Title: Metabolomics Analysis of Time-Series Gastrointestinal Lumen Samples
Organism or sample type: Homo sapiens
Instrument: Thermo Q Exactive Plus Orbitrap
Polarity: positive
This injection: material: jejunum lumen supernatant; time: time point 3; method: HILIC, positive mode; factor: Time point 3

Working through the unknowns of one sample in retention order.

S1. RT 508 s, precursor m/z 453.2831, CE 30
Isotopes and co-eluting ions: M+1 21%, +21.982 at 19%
msms = [(86.0966, 34.1, "C5H12N+"), (110.0716, 24.2, "C5H8N3+"), (156.0772, 100.0, "C6H10N3O2+"), (157.1337, 7.5, "C8H17N2O+"), (185.1293, 12.9, "C9H17N2O2+"), (251.1503, 3.5), (269.1617, 18.7, "C12H21N4O3+"), (336.8034, 4.4), (340.1979, 4.6, "C15H26N5O4+"), (381.8014, 3.0), (453.2830, 42.8, "C21H37N6O5+ (precursor)")]
What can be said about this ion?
Tentatively Ala-Leu-Leu-His, CC(C)CC(NC(=O)C(C)N)C(=O)NC(CC(C)C)C(=O)NC(Cc1cnc[nH]1)C(=O)O or a related isomer (C21H36N6O5, [M+H]+).

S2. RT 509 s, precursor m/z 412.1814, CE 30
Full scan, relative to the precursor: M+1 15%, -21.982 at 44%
msms = [(70.0652, 1.6), (198.8926, 1.6), (210.0852, 2.2), (238.0806, 3.1, "C8H13N3NaO4+"), (256.0908, 5.9, "C8H15N3NaO5+"), (283.1010, 3.8, "C9H16N4NaO5+"), (295.1028, 5.6, "C10H16N4NaO5+"), (313.1125, 75.2, "C10H18N4NaO6+"), (394.1715, 2.0), (412.1811, 100.0, "C15H27N5NaO7+ (precursor)")]
Annotation?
Best ion formula, uncertain: C15H27N5NaO7+. A better scan would help confirm this.

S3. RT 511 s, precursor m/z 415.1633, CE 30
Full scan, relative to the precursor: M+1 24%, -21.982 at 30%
msms = [(119.0854, 2.4), (248.1375, 13.6, "C11H19N3NaO2+"), (268.1282, 3.7), (276.1325, 3.7), (294.1433, 5.5, "C12H21N3NaO4+"), (324.1412, 27.2, "C12H21N4NaO5+•"), (351.1646, 100.0, "C14H24N4NaO5+"), (415.1630, 68.3, "C15H28N4NaO6S+ (precursor)")]
Which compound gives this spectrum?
Best ion formula, uncertain: C15H28N4NaO6S+.
